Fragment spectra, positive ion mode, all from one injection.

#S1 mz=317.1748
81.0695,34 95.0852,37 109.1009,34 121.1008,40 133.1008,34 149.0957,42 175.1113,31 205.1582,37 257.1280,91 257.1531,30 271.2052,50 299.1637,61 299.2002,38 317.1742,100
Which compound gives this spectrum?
The ion is C19H25O4+. (p = 0.99). Retention 9.9 min.
Fragment ions: 317.1742 C19H25O4+ precursor; 299.1637 C19H23O3+ (loss of H2O); 257.1531 C17H21O2+ (loss of C2H4O2); 205.1582 C14H21O+; 175.1113 C12H15O+; 149.0957 C10H13O+; 133.1008 C10H13+; 121.1008 C9H13+; 109.1009 C8H13+; 95.0852 C7H11+; 81.0695 C6H9+

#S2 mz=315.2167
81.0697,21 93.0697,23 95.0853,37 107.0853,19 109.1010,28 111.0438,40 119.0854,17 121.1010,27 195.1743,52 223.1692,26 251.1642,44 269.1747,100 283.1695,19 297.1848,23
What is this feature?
C17H31O5+; most likely C17H30O5 as [M+H]+. No structure assigned. (p = 0.86). Retention 10.0 min.
Fragment ions: 269.1747 C15H25O4+ (loss of C2H6O); 251.1642 C15H23O3+ (loss of C2H8O2); 223.1692 C14H23O2+ (loss of C3H8O3); 195.1743 C13H23O+; 121.1010 C9H13+; 119.0854 C9H11+; 111.0438 C6H7O2+; 109.1010 C8H13+; 107.0853 C8H11+; 95.0853 C7H11+; 93.0697 C7H9+; 81.0697 C6H9+

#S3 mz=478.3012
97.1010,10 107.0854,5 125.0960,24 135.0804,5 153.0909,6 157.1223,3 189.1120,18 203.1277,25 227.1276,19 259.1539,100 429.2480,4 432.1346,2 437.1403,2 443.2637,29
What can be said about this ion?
Tentative composition C23H44NO9+. Retention 9.6 min.
Fragment ions: 443.2637 C23H39O8+ (loss of H2O + NH3); 259.1539 C13H23O5+; 227.1276 C12H19O4+; 203.1277 C10H19O4+; 189.1120 C9H17O4+; 153.0909 C9H13O2+; 135.0804 C9H11O+; 125.0960 C8H13O+; 107.0854 C8H11+; 97.1010 C7H13+

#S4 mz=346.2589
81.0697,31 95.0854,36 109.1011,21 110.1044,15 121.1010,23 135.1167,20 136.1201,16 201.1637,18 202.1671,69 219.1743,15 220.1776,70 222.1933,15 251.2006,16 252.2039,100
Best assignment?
C18H36NO5+; most likely C18H32O5 as [M+NH4]+. No structure assigned. Much of the strong signal is not assigned to this ion. Retention 10.0 min.

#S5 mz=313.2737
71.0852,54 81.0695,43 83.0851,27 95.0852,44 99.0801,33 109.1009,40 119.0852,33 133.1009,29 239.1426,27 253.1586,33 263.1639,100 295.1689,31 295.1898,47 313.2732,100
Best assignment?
The ion is C19H37O3+. A better scan would help confirm this. (p = 0.98). Retention 9.6 min.
Fragment ions: 313.2732 C19H37O3+ precursor; 133.1009 C10H13+; 119.0852 C9H11+; 109.1009 C8H13+; 99.0801 C6H11O+; 95.0852 C7H11+; 83.0851 C6H11+; 81.0695 C6H9+; 71.0852 C5H11+

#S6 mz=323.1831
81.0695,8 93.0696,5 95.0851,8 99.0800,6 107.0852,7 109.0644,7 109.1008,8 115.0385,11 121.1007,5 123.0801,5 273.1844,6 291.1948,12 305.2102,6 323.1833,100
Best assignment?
C16H28NaO5+; most likely C16H28O5 as [M+Na]+. No structure assigned. (p = 0.90). Retention 9.7 min.
Fragment ions: 323.1833 C16H28NaO5+ precursor; 123.0801 C8H11O+; 121.1007 C9H13+; 115.0385 C5H7O3+; 109.1008 C8H13+; 109.0644 C7H9O+; 107.0852 C8H11+; 99.0800 C6H11O+; 95.0851 C7H11+; 93.0696 C7H9+; 81.0695 C6H9+

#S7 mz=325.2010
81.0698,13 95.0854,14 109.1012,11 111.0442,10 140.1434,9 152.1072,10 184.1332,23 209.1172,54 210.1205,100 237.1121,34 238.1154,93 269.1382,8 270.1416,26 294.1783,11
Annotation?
Tentative composition C18H29O5+. A better scan would help confirm this. Much of the strong signal is not assigned to this ion. Retention 9.8 min.

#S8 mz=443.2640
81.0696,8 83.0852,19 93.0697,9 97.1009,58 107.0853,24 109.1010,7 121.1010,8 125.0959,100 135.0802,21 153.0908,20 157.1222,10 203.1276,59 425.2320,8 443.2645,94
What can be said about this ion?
C23H39O8+; most likely C23H38O8 as [M+H]+. No structure assigned. (p = 0.73). Retention 9.6 min.
Fragment ions: 443.2645 C23H39O8+ precursor; 203.1276 C10H19O4+; 157.1222 C9H17O2+; 153.0908 C9H13O2+; 135.0802 C9H11O+; 125.0959 C8H13O+; 121.1010 C9H13+; 109.1010 C8H13+; 107.0853 C8H11+; 97.1009 C7H13+; 93.0697 C7H9+; 83.0852 C6H11+; 81.0696 C6H9+

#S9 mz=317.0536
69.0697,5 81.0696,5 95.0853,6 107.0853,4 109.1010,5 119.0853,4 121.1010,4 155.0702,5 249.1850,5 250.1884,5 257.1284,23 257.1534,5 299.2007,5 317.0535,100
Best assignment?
Fragments with one fitting formula: 155.0702 C8H11O3+, 109.1010 C8H13+, 107.0853 C8H11+, 95.0853 C7H11+, 81.0696 C6H9+, 69.0697 C5H9+. Retention 10.0 min.

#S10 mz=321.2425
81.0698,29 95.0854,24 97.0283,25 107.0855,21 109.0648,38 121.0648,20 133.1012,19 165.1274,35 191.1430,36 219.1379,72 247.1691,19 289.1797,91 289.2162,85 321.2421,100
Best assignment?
The ion is C20H33O3+. (p = 1.00). Retention 9.6 min.
Fragment ions: 321.2421 C20H33O3+ precursor; 289.2162 C19H29O2+ (loss of CH4O); 247.1691 C16H23O2+ (loss of C4H10O); 219.1379 C14H19O2+; 191.1430 C13H19O+; 165.1274 C11H17O+; 133.1012 C10H13+; 121.0648 C8H9O+; 109.0648 C7H9O+; 107.0855 C8H11+; 97.0283 C5H5O2+; 95.0854 C7H11+; 81.0698 C6H9+

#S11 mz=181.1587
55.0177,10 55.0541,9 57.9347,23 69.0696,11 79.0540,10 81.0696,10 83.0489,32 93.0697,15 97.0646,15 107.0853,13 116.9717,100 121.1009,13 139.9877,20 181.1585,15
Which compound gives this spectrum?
The ion is C12H21O+. Retention 9.7 min.

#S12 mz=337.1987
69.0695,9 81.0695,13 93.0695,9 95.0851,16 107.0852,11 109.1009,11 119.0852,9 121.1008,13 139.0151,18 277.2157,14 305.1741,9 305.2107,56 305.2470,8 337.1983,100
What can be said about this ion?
C17H30NaO5+; most likely C17H30O5 as [M+Na]+. No structure assigned. Another ion of the same compound would help confirm this. (p = 0.81). Retention 10.0 min.
Fragment ions: 337.1983 C17H30NaO5+ precursor; 121.1008 C9H13+; 119.0852 C9H11+; 109.1009 C8H13+; 107.0852 C8H11+; 95.0851 C7H11+; 93.0695 C7H9+; 81.0695 C6H9+; 69.0695 C5H9+

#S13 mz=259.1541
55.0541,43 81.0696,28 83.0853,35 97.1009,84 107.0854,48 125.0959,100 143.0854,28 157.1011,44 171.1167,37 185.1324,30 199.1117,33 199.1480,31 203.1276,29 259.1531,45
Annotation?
C13H23O5+; most likely C13H22O5 as [M+H]+. No structure assigned. (p = 0.76). Retention 9.6 min.
Structure candidates for C13H22O5 [M+H]+, most likely first: 0.07 O=C(O)CCCCCCCC(=O)OCC=CCO (in silico); 0.03 10-(oxiran-2-ylmethoxy)-10-oxodecanoic acid, O=C(O)CCCCCCCCC(=O)OCC1CO1; 0.90 none of these
Fragment ions: 259.1531 C13H23O5+ precursor; 203.1276 C10H19O4+ (loss of C3H4O); 157.1011 C12H13+; 143.0854 C11H11+; 125.0959 C8H13O+; 107.0854 C8H11+; 97.1009 C7H13+; 83.0853 C6H11+; 81.0696 C6H9+; 55.0541 C4H7+

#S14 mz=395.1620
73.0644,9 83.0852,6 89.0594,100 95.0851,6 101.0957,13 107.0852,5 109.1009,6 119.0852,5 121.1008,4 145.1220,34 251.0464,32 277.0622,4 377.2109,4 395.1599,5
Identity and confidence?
C20H28O6P+; most likely C20H27O6P as [M+H]+. No structure assigned. A better scan would help confirm this. (p = 0.88). Retention 9.9 min.
Structure candidates for C20H27O6P [M+H]+, most likely first: 0.16 CCCCOCCOCCOP(=O)(Oc1ccccc1)Oc1ccccc1 (in silico); 0.84 none of these
Fragment ions: 395.1599 C20H28O6P+ precursor; 277.0622 C14H14O4P+; 251.0464 C12H12O4P+; 145.1220 C8H17O2+; 121.1008 C9H13+; 119.0852 C9H11+; 109.1009 C8H13+; 107.0852 C8H11+; 101.0957 C6H13O+; 95.0851 C7H11+; 89.0594 C4H9O2+; 83.0852 C6H11+; 73.0644 C4H9O+

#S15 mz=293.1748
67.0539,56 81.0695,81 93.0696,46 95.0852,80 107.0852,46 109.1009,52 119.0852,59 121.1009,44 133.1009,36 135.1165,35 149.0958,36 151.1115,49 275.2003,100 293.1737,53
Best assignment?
The ion is C17H25O4+. A better scan would help confirm this. (p = 0.97). Retention 9.7 min.
Fragment ions: 293.1737 C17H25O4+ precursor; 151.1115 C10H15O+; 149.0958 C10H13O+; 135.1165 C10H15+; 133.1009 C10H13+; 121.1009 C9H13+; 119.0852 C9H11+; 109.1009 C8H13+; 107.0852 C8H11+; 95.0852 C7H11+; 93.0696 C7H9+; 81.0695 C6H9+; 67.0539 C5H7+

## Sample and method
MS platform: Orbitrap Fusion Lumos
Run details: material: algal extract mixed with marine dissolved organic matter; method: positive mode, MS2, Orbitrap Fusion Lumos
Data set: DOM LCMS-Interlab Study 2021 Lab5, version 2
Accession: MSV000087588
